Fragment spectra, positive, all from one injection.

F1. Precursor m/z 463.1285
strong (>30%): 223.0637 225.0435 299.0611
medium (5-30%): 149.0430 207.0351 224.0641 226.0414 227.0410 281.0495 282.0546 283.0507 285.0105 297.0853 300.0626 301.0582 355.0738
weak (<5%): 167.0544 356.0732
Annotation: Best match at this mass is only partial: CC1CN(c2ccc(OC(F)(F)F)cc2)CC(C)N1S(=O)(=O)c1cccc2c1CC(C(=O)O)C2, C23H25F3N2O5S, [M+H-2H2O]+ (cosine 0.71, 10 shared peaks). tR 495 s.

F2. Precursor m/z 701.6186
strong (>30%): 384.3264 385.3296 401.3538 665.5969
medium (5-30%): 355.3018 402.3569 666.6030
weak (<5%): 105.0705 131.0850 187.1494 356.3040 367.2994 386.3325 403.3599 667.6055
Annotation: Ion formula probably C44H81N2O4+. tR 573 s.
Candidates for C44H80N2O4 [M+H]+, with the chance of each: 0.28 CCCCCCC(O)CCCCCCCCCCC(=O)NCc1cccc(CNC(=O)CCCCCCCCCCC(O)CCCCCC)c1; 0.17 CCCCCCC(O)CCCCCCCCCCC(=O)NCc1ccc(CNC(=O)CCCCCCCCCCC(O)CCCCCC)cc1; 0.03 CCCCCCCC(O)CCCCCCCCCC(=O)NCc1cccc(CNC(=O)CCCCCCCCCC(O)CCCCCCC)c1; 0.52 other
Fragment ions: 666.6030: C44H78N2O2+•; 665.5969: C44H77N2O2+ (2 H2O lost); 401.3538: C26H45N2O+; 384.3264: C26H42NO+

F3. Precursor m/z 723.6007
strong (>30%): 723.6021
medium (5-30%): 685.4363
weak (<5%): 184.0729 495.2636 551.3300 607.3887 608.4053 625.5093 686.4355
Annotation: Ion formula probably C44H80N2NaO4+. Another ion of the same compound would help confirm this. tR 573 s.

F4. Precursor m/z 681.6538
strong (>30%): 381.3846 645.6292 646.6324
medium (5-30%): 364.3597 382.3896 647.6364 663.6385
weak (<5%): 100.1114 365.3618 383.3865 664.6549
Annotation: [M+H]+ of C42H84N2O4; a weak lead is CCCCCCC(O)CCCCCCCCCCC(=O)NCCCCCCNC(=O)CCCCCCCCCCC(O)CCCCCC or something close to it. tR 577 s.
Candidates for C42H84N2O4 [M+H]+, with the chance of each: 0.51 CCCCCCC(O)CCCCCCCCCCC(=O)NCCCCCCNC(=O)CCCCCCCCCCC(O)CCCCCC; 0.04 CCCCCCCCC(O)CCCCCCCCC(=O)NCCCCCCNC(=O)CCCCCCCCC(O)CCCCCCCC; 0.45 other
Fragment ions: 663.6385: C42H83N2O3+ (H2O lost); 645.6292: C42H81N2O2+ (2 H2O lost); 381.3846: C24H49N2O+

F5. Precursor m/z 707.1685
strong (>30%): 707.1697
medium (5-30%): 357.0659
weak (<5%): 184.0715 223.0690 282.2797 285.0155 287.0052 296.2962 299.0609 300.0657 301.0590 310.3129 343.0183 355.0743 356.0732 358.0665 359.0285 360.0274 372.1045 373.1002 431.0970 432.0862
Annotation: Reads as siloxane background ion. A better scan would help confirm this. tR 599 s.

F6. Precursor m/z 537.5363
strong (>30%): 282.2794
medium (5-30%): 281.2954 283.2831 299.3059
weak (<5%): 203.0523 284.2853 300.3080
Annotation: [M+H]+ of C34H68N2O2; a weak lead is N-[2-(hexadecanoylamino)ethyl]hexadecanamide, CCCCCCCCCCCCCCCC(=O)NCCNC(=O)CCCCCCCCCCCCCCC or something close to it. tR 652 s.
Candidates for C34H68N2O2 [M+H]+, with the chance of each: 0.68 N-[2-(hexadecanoylamino)ethyl]hexadecanamide, CCCCCCCCCCCCCCCC(=O)NCCNC(=O)CCCCCCCCCCCCCCC; 0.32 other
Fragment ions: 299.3059: C18H39N2O+; 282.2794: C18H36NO+; 281.2954: C18H37N2+

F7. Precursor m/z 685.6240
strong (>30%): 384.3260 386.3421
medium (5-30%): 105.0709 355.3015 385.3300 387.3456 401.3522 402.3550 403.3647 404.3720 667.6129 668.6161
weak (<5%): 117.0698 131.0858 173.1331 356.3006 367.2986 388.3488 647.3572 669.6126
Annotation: Ion formula probably C44H81N2O3+. tR 664 s.
Candidates for C44H80N2O3 [M+H]+, with the chance of each: 0.26 CCCCCCCCCCCCCCCCCC(=O)NCc1cccc(CNC(=O)CCCCCCCCCCC(O)CCCCCC)c1; 0.74 other
Fragment ions: 667.6129: C44H79N2O2+ (H2O lost); 401.3522: C26H45N2O+; 386.3421: C26H44NO+; 384.3260: C26H42NO+

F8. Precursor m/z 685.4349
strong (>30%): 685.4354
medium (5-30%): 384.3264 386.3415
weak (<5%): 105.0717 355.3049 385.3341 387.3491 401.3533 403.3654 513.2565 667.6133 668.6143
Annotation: The ion is C42H63NaO4P+. Another ion of the same compound would help confirm this. tR 665 s.

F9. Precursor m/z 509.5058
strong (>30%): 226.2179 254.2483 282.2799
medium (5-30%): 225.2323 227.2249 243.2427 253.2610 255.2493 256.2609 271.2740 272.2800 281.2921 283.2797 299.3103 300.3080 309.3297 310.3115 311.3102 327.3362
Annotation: [M+H]+ of C32H64N2O2; a weak lead is N-[2-(tetradecanoylamino)ethyl]hexadecanamide, CCCCCCCCCCCCCCCC(=O)NCCNC(=O)CCCCCCCCCCCCC or something close to it. tR 671 s.
Candidates for C32H64N2O2 [M+H]+, with the chance of each: 0.50 N-[2-(tetradecanoylamino)ethyl]hexadecanamide, CCCCCCCCCCCCCCCC(=O)NCCNC(=O)CCCCCCCCCCCCC; 0.50 other
Fragment ions: 327.3362: C20H43N2O+ (C12H22O lost); 310.3115: C20H40NO+ (C12H25NO lost); 282.2799: C18H36NO+; 271.2740: C16H35N2O+; 254.2483: C16H32NO+; 243.2427: C14H31N2O+; 225.2323: C14H29N2+

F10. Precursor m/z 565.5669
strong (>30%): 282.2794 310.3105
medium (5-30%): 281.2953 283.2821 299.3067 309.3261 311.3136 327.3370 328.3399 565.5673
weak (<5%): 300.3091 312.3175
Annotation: [M+H]+ of C36H72N2O2; a weak lead is N-[2-(hexadecanoylamino)ethyl]octadecanamide, CCCCCCCCCCCCCCCCCC(=O)NCCNC(=O)CCCCCCCCCCCCCCC or something close to it. tR 672 s.
Candidates for C36H72N2O2 [M+H]+, with the chance of each: 0.43 N-[2-(hexadecanoylamino)ethyl]octadecanamide, CCCCCCCCCCCCCCCCCC(=O)NCCNC(=O)CCCCCCCCCCCCCCC; 0.57 other
Fragment ions: 565.5673: C36H73N2O2+ (precursor); 327.3370: C20H43N2O+; 310.3105: C20H40NO+; 309.3261: C20H41N2+; 299.3067: C18H39N2O+; 282.2794: C18H36NO+; 281.2953: C18H37N2+

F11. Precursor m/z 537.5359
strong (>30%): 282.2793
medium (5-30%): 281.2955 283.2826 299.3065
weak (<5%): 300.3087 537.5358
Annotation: [M+H]+ of C34H68N2O2; a weak lead is N-[2-(hexadecanoylamino)ethyl]hexadecanamide, CCCCCCCCCCCCCCCC(=O)NCCNC(=O)CCCCCCCCCCCCCCC or something close to it. Class: Fatty Acyls. tR 720 s.
Candidates for C34H68N2O2 [M+H]+, with the chance of each: 0.68 N-[2-(hexadecanoylamino)ethyl]hexadecanamide, CCCCCCCCCCCCCCCC(=O)NCCNC(=O)CCCCCCCCCCCCCCC; 0.32 other
Fragment ions: 537.5358: C34H69N2O2+ (precursor); 299.3065: C18H39N2O+; 282.2793: C18H36NO+; 281.2955: C18H37N2+

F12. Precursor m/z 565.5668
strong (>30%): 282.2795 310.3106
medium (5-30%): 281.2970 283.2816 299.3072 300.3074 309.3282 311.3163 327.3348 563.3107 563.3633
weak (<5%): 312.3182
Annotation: [M+H]+ of C36H72N2O2; a weak lead is N-[2-(hexadecanoylamino)ethyl]octadecanamide, CCCCCCCCCCCCCCCCCC(=O)NCCNC(=O)CCCCCCCCCCCCCCC or something close to it. tR 731 s.
Candidates for C36H72N2O2 [M+H]+, with the chance of each: 0.43 N-[2-(hexadecanoylamino)ethyl]octadecanamide, CCCCCCCCCCCCCCCCCC(=O)NCCNC(=O)CCCCCCCCCCCCCCC; 0.57 other
Fragment ions: 327.3348: C20H43N2O+; 310.3106: C20H40NO+; 282.2795: C18H36NO+

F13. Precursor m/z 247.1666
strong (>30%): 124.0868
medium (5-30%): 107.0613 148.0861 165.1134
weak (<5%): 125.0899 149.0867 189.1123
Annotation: Ion formula probably C12H19N6+. tR 790 s.
Fragment ions: 165.1134: C8H13N4+ (C4H6N2 lost); 148.0861: C8H10N3+ (C4H9N3 lost); 124.0868: C6H10N3+ (C6H9N3 lost)

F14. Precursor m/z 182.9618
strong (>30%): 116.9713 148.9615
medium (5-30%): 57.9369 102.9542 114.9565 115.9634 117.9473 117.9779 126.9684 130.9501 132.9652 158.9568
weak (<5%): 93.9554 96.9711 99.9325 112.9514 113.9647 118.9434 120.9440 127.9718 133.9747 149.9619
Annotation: Reads as inorganic or metal-containing ion. tR 793 s.

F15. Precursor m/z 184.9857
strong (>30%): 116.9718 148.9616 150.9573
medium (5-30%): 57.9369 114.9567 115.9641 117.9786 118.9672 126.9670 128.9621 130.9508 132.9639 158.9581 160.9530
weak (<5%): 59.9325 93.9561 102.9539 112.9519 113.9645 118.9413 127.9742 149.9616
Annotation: Reads as inorganic or metal-containing ion. tR 794 s.

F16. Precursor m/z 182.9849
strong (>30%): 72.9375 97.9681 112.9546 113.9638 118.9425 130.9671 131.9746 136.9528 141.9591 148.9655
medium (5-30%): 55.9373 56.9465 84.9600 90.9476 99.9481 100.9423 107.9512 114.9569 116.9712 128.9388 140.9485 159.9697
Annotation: Reads as inorganic or metal-containing ion. tR 800 s.

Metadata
Acquired on: maXis
Study design: Untargeted LC-MS/MS metabolomics of a plate of diverse food items from the Global FoodOmics project. Samples are different foods extracted with ethanol, with solvent blanks and standard mixes run between them.
Run type: blank
Method: C18 UHPLC, positive mode, maXis Impact
Title: GFOP - Food - plate25 complex mixed
MassIVE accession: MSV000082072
